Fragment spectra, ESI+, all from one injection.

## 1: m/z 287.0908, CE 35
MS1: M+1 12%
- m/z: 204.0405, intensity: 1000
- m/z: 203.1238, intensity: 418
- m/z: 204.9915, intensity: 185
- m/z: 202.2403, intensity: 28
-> Best ion formula, uncertain: C16H15O5+. A better scan would help confirm this. Retention 4537 s.

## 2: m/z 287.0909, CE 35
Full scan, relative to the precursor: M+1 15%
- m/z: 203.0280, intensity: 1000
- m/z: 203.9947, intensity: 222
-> Best ion formula, uncertain: C16H15O5+. A better scan would help confirm this. Some main peaks are unassigned, so the spectrum may be mixed. Retention 4528 s.

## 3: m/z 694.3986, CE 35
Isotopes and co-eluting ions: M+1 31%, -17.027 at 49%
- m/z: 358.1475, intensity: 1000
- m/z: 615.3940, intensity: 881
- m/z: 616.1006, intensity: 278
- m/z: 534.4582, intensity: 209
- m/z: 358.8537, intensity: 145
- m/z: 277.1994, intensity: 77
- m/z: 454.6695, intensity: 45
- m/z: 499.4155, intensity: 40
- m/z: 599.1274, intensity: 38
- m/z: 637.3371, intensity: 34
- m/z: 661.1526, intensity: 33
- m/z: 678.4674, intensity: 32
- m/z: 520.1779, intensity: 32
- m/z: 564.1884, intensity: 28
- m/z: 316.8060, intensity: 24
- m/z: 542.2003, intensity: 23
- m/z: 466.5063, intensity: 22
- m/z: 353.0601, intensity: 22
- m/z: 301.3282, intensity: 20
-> Tentative formulas, best first: C37H60NO9S+ (43% of fragment height). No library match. Retention 4322 s.

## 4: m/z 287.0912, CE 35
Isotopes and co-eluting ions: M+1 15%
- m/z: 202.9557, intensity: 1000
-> Best ion formula, uncertain: C16H15O5+. A better scan would help confirm this. Some main peaks are unassigned, so the spectrum may be mixed. Retention 4518 s.

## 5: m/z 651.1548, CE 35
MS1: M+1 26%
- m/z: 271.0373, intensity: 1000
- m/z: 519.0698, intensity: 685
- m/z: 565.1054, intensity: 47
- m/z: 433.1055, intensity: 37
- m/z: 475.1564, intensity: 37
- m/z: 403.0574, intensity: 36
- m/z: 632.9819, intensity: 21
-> Tentative formulas, best first: C23H32N4O16P+ (95% of fragment height). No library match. Retention 4488 s.

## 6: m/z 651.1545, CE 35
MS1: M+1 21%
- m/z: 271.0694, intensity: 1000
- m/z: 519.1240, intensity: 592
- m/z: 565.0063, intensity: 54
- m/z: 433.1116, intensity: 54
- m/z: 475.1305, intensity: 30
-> Tentative formulas, best first: C23H32N4O16P+ (83% of fragment height). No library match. Retention 4335 s.

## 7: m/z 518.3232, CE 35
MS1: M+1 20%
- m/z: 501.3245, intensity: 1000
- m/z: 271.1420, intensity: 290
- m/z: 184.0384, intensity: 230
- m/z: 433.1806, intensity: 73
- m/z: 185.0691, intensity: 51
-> Best ion formula, uncertain: C26H49NO7P+. A better scan would help confirm this. Retention 4588 s.

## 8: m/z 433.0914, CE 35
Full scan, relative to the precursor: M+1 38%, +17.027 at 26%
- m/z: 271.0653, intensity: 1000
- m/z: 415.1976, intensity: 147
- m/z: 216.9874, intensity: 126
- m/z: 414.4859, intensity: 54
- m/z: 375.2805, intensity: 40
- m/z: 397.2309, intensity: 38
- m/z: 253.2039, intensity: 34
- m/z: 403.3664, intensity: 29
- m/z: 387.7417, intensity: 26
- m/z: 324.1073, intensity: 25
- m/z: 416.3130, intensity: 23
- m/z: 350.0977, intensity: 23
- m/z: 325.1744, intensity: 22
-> Best ion formula, uncertain: C24H17O8+. Some main peaks are unassigned, so the spectrum may be mixed. Retention 4316 s.

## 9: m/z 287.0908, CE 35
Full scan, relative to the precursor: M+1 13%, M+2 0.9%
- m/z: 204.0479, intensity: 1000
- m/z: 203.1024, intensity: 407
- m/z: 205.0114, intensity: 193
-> Best ion formula, uncertain: C16H15O5+. A better scan would help confirm this. Some main peaks are unassigned, so the spectrum may be mixed. Retention 4534 s.

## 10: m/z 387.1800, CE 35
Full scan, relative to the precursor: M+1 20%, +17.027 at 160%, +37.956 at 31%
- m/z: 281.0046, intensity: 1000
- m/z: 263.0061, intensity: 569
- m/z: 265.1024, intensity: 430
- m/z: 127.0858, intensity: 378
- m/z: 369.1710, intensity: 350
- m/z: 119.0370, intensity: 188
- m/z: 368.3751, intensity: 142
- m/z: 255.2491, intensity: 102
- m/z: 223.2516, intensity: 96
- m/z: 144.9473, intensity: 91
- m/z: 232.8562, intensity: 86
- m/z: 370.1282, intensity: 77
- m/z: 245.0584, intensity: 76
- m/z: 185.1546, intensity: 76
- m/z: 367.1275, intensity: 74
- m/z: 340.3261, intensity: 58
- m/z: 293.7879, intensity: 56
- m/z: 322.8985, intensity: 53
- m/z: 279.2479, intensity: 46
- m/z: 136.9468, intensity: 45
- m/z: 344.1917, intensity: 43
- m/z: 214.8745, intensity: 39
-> Best ion formula, uncertain: C22H27O6+. Some main peaks are unassigned, so the spectrum may be mixed. Retention 4356 s.

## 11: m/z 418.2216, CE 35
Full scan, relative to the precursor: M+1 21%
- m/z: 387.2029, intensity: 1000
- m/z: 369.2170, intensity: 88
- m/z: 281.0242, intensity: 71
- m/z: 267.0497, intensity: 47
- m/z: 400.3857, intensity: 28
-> No formula scored well. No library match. Retention 4375 s.

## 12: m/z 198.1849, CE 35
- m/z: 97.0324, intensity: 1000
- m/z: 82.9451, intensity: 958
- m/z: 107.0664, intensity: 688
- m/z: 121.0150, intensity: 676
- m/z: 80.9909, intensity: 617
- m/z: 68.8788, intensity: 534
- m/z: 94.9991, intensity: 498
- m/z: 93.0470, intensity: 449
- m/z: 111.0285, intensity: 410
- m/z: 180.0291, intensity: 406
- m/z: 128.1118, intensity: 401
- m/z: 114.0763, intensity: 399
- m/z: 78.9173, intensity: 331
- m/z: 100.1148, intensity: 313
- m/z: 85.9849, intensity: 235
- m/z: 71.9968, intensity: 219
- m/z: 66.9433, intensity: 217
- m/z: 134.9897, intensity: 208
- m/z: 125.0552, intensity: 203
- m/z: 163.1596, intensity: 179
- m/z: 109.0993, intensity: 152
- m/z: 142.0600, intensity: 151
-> Best ion formula, uncertain: C12H24NO+. Some main peaks are unassigned, so the spectrum may be mixed. Retention 4354 s.

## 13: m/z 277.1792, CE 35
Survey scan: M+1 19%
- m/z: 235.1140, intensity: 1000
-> Best ion formula, uncertain: C17H25O3+. A better scan would help confirm this. Some main peaks are unassigned, so the spectrum may be mixed. Retention 4443 s.

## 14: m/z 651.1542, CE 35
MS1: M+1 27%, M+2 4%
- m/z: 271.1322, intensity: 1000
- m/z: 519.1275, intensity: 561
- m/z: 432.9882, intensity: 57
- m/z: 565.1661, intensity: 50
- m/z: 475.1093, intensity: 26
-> Tentative formulas, best first: C40H28O7P+ (96% of fragment height). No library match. Retention 4377 s.

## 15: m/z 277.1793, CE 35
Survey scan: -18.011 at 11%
- m/z: 235.1683, intensity: 1000, annotation: C15H23O2+ (loss of C2H2O)
-> Best ion formula, uncertain: C17H25O3+. Retention 4442 s.

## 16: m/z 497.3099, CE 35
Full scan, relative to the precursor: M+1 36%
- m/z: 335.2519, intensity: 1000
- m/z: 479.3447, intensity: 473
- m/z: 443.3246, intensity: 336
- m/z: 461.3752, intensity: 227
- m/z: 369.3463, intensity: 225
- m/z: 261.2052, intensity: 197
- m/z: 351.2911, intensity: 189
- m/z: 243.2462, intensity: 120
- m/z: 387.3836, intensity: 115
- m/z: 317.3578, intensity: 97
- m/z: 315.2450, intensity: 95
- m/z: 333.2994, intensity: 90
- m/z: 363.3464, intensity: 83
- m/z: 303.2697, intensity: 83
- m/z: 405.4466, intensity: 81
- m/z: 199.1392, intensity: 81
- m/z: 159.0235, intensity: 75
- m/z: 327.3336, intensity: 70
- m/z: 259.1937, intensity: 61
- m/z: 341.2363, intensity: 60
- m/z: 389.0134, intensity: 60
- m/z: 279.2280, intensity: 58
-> Best ion formula, uncertain: C27H45O8+. Some main peaks are unassigned, so the spectrum may be mixed. Retention 4322 s.

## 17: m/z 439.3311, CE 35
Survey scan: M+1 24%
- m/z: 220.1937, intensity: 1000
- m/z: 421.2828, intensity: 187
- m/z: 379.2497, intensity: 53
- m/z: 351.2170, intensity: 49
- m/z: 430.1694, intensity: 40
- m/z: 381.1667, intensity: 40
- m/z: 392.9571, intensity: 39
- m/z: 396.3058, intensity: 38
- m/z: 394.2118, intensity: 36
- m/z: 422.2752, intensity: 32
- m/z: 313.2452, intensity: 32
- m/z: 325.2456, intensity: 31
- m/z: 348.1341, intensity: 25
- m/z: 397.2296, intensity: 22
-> Tentative formulas, best first: C28H43N2O2+ (33% of fragment height). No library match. Retention 4582 s.

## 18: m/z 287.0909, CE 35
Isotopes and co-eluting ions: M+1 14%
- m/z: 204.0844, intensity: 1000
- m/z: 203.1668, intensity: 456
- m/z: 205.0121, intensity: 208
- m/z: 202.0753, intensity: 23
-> Best ion formula, uncertain: C16H15O5+. A better scan would help confirm this. Some main peaks are unassigned, so the spectrum may be mixed. Retention 4533 s.

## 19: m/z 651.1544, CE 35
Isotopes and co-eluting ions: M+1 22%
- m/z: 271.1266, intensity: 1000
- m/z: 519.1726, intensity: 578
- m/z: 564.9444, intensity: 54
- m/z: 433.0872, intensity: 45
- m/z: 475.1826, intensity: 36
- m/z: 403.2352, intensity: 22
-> Tentative formulas, best first: C23H32N4O16P+ (84% of fragment height). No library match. Retention 4564 s.

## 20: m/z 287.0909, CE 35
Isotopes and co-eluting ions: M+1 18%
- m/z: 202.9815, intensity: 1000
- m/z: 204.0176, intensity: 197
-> Best ion formula, uncertain: C16H15O5+. A better scan would help confirm this. Some main peaks are unassigned, so the spectrum may be mixed. Retention 4526 s.

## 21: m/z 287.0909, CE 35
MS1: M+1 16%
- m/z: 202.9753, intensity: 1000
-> Best ion formula, uncertain: C16H15O5+. A better scan would help confirm this. Some main peaks are unassigned, so the spectrum may be mixed. Retention 4520 s.

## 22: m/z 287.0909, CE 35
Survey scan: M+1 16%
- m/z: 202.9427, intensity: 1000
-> Best ion formula, uncertain: C16H15O5+. A better scan would help confirm this. Some main peaks are unassigned, so the spectrum may be mixed. Retention 4522 s.

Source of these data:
Listed for the study as a whole: Petroselinum crispum, blank sample
Instrument: LTQ-FT (Thermo Fisher Scientific)
Run details: tissue: shoot; organism: Petroselinum crispum; cultivar: Paramount
Project: LC-MS analysis of parsley
